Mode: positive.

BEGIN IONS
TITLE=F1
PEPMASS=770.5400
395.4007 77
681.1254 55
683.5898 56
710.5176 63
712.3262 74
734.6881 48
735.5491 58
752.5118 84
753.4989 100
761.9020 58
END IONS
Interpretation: Mass differences fit C2H4O2 to 710.5176. Elutes at 8.2 min.

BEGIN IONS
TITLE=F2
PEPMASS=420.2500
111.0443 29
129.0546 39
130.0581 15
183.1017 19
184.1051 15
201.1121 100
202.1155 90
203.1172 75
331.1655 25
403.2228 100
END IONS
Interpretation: Mass differences fit NH3 to 403.2228. Small ions: 111.0443 C6H7O2+. Elutes at 7.9 min.

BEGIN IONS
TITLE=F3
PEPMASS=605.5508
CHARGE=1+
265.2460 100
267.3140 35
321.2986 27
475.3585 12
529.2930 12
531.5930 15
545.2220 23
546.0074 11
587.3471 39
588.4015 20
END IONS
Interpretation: The ion is C39H73O4+. This scan alone may not settle the call. Elutes at 8.1 min.

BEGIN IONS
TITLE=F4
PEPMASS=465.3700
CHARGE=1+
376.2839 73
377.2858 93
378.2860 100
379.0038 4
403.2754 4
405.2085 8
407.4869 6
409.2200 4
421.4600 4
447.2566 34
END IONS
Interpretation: Candidate ion formulas, none certain: C27H49N2O4+ (score 0.08, explains 37%). Elutes at 8.4 min.

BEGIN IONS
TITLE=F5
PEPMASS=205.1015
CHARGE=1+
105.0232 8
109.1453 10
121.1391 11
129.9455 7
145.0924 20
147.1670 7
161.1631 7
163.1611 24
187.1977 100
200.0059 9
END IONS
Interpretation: Ion formula probably C16H13+. This ion alone may not settle the call. Much of the strong signal is not assigned to this ion. Elutes at 9.4 min.

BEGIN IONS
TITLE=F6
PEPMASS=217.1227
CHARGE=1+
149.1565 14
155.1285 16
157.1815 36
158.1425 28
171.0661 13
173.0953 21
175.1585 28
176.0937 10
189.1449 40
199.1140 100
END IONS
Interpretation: Ion formula probably C14H17O2+. This scan alone may not settle the call. Much of the strong signal is not assigned to this ion. Elutes at 8.1 min.

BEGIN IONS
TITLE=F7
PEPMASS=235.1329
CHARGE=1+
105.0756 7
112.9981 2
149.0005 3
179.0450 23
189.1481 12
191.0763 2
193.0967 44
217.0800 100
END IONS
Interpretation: Ion formula probably C14H19O3+. Much of the strong signal is not assigned to this ion. Elutes at 9.3 min.

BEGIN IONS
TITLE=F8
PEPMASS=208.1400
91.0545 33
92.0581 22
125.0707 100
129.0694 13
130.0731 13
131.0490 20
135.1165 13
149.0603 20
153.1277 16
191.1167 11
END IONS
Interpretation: No confident match or formula. Elutes at 8.6 min.

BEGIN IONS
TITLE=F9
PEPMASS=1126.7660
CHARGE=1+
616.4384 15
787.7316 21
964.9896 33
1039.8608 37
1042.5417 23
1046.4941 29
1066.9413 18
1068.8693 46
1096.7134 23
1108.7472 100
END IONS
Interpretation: Ion formula probably C52H100N15O12+. Much of the strong signal is not assigned to this ion. Elutes at 9.0 min.

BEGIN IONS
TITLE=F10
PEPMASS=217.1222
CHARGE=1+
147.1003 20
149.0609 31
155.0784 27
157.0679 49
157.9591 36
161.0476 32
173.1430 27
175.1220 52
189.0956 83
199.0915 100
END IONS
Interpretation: The ion is C14H17O2+. This scan alone may not settle the call. Much of the strong signal is not assigned to this ion. Elutes at 9.2 min.

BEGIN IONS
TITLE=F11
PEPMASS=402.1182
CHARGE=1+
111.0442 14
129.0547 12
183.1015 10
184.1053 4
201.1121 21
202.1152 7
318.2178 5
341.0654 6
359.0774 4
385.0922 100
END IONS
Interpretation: Likely formula C20H16O8 ([M+NH4]+, ion C20H20NO8+). Elutes at 8.9 min.
Fragment ions: 111.0442: C6H7O2+; 129.0547: C6H9O3+; 183.1015: C10H15O3+; 341.0654: C18H13O7+ (C2H7NO lost); 385.0922: C20H17O8+ (NH3 lost)
Candidates for C20H16O8 [M+NH4]+, with the chance of each: O=C1OCCOC(=O)c2ccc(cc2)C(=O)OCCOC(=O)c2ccc1cc2: 0.44; O=C1OCCOC(=O)c2cccc(c2)C(=O)OCCOC(=O)c2cccc1c2: 0.16; none of these: 0.40

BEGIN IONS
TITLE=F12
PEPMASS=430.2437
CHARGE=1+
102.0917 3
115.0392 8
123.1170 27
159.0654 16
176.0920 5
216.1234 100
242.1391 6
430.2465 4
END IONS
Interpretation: [M+H]+ of C21H35NO8, probably COC(=O)CCC(=O)OCCN1C(C)(C)CC(OC(=O)CCC(=O)OC)CC1(C)C. Likely class: Carboxylic acids and derivatives. Elutes at 8.9 min.
Fragment ions: 115.0392: C5H7O3+ (piece *C(=O)CCC(=O)OC); 123.1170: C9H15+; 159.0654: C7H11O4+ (piece *CCOC(=O)CCC(=O)OC); 176.0920: C7H14NO4+; 216.1234: C10H18NO4+; 242.1391: C12H20NO4+ (C9H16O4 lost); 430.2465: C21H36NO8+ precursor
Candidates for C21H35NO8 [M+H]+, with the chance of each: COC(=O)CCC(=O)OCCN1C(C)(C)CC(OC(=O)CCC(=O)OC)CC1(C)C: 0.77; none of these: 0.23

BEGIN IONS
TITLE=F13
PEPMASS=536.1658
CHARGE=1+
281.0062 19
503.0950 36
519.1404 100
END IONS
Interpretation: Likely siloxane background ion. This scan alone may not settle the call. Elutes at 8.1 min.

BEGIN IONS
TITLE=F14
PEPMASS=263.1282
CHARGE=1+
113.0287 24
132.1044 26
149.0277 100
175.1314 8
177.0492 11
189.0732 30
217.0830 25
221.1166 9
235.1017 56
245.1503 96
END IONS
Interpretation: The ion is C15H19O4+. This scan alone may not settle the call. Much of the strong signal is not assigned to this ion. Elutes at 7.9 min.

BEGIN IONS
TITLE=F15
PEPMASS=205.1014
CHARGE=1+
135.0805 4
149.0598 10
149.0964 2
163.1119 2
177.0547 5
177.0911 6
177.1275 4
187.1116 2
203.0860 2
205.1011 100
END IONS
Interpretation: No annotation. Elutes at 8.1 min.

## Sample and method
Sample origin: Homo sapiens
Mass spectrometer: LTQ Orbitrap Velos
Study design: Lipidomics of primary human airway epithelial cells infected with recombinant icMERS-CoV or mock-treated, sampled over a 0 to 48 h time course. The design compares infected with time-matched mock cells to define the host lipid response.
Method: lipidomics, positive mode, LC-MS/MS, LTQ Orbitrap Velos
Extract: MPLEx chloroform/methanol, lipid phase
Treatment: icMERS-CoV infection
Time: 36 h
Material: primary human airway epithelial cells
Title: Primary human airway epithelial cells lipidome response to an icMERS coronavirus
